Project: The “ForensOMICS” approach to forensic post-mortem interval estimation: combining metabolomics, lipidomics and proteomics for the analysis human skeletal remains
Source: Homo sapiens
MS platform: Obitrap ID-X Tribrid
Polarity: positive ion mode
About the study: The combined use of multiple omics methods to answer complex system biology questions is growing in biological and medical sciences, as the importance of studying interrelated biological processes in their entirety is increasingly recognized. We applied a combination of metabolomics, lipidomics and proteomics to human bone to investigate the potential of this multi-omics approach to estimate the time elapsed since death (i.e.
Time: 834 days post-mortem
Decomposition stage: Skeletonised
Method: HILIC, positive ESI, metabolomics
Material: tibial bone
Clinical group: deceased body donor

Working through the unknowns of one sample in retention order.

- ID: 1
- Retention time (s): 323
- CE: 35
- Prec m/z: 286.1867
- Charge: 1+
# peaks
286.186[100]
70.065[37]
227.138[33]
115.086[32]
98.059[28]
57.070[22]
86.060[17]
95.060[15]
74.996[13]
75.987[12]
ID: Ion formula probably C12H24N5O3+. This scan alone may not settle the call. Confidence 0.79.
Peaks: 286.186: C12H24N5O3+ precursor; 227.138: C11H19N2O3+ loss of CH5N3; 115.086: C5H11N2O+; 98.059: C5H8NO+; 95.060: C5H7N2+; 86.060: C4H8NO+; 70.065: C4H8N+; 57.070: C4H9+

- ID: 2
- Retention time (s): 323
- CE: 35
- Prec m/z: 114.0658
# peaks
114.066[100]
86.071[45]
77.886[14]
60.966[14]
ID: C4H8N3O+; most likely C4H7N3O as [M+H]+. No structure assigned. Confidence 0.83.
Peaks: 114.066: C4H8N3O+ precursor; 86.071: C3H8N3+ loss of CO
Structure candidates for C4H7N3O [M+H]+, most likely first: Creatinine, CN1CC(=O)NC1=N 0.34; other 0.66

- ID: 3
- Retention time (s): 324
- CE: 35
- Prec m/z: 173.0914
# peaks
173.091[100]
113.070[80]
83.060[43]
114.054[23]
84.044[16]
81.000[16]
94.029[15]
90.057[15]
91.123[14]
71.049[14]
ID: C7H13N2O3+; most likely C7H12N2O3 as [M+H]+. No structure assigned. Confidence 0.82.
Peaks: 173.091: C7H13N2O3+ precursor; 114.054: C5H8NO2+ loss of C2H5NO; 113.070: C5H9N2O+ loss of C2H4O2; 94.029: C5H4NO+ loss of C2H9NO2; 84.044: C4H6NO+ loss of C3H7NO2; 83.060: C4H7N2+ loss of C3H6O3; 71.049: C4H7O+
Structure candidates for C7H12N2O3 [M+H]+, most likely first: COC(=O)C1N=C(C)NCC1O (in silico) 0.12; other 0.88

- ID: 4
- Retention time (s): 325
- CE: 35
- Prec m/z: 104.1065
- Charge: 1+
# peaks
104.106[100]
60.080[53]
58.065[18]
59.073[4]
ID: Tentatively Choline, C[N+](C)(C)CCO or a related isomer (C5H14NO, [M]+). Likely class: Organonitrogen compounds. Confidence 0.62.
Peaks: 104.106: C5H14NO+ precursor; 60.080: C3H10N+ loss of C2H4O; 58.065: C3H8N+ loss of C2H6O
Structure candidates for C5H14NO [M]+, most likely first: Choline, C[N+](C)(C)CCO 0.47; other 0.53

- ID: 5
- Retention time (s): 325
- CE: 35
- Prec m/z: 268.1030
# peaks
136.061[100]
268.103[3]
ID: Ion formula probably C10H14N5O4+. Confidence 0.86.
Peaks: 268.103: C10H14N5O4+ precursor; 136.061: C5H6N5+
Structure candidates for C10H13N5O4 [M+H]+, most likely first: 2-(hydroxymethyl)-5-(2-imino-1H-purin-9-yl)oxolane-3,4-diol, N=c1nc2c(c[nH]1)ncn2C1OC(CO)C(O)C1O 0.14; Adenosine, Nc1ncnc2c1ncn2C1OC(CO)C(O)C1O 0.07; Nc1nncc2c1ncn2C1OC(CO)C(O)C1O 0.04; other 0.75

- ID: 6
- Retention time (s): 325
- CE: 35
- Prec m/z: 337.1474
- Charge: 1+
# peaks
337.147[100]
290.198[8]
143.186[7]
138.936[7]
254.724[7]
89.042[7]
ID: The ion is C13H22N4NaO5+. This ion alone may not settle the call.

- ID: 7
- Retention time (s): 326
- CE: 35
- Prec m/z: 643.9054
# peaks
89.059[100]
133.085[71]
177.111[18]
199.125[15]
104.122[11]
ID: No formula scored well. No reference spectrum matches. The spectrum may be mixed.

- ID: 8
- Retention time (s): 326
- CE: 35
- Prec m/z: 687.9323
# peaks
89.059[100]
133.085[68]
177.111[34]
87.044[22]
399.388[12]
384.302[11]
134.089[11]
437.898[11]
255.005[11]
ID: No formula scored well. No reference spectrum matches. The spectrum may be mixed.

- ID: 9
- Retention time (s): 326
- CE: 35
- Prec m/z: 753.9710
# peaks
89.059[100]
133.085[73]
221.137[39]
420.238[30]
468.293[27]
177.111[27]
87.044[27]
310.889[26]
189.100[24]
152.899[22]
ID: No formula scored well. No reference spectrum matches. The spectrum may be mixed.

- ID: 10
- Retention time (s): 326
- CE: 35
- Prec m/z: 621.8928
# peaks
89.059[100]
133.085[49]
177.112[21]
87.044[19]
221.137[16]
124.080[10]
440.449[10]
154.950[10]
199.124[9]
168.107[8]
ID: No formula scored well. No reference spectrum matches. The spectrum may be mixed.

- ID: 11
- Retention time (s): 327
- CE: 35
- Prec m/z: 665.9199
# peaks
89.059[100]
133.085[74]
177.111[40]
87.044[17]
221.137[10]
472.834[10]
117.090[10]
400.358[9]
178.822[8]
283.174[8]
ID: No formula scored well. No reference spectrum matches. The spectrum may be mixed.

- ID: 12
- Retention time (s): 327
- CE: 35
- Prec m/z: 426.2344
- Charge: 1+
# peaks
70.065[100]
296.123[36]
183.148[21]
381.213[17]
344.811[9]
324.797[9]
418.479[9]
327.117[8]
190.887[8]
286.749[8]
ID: Precursor loses CH3NO to 381.213. No formula scored well. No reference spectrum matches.

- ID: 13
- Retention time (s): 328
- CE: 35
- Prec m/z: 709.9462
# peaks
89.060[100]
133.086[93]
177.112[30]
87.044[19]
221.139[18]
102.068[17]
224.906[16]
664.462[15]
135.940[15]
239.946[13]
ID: No formula scored well. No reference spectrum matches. The spectrum may be mixed.

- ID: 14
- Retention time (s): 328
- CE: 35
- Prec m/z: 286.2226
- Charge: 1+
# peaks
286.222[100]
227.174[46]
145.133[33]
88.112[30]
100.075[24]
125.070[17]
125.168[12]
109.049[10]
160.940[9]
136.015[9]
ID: No formula scored well. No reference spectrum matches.

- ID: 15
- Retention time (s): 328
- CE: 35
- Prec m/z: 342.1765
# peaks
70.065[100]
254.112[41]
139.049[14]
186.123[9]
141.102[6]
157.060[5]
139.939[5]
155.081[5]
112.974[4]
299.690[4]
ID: No formula scored well. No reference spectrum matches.
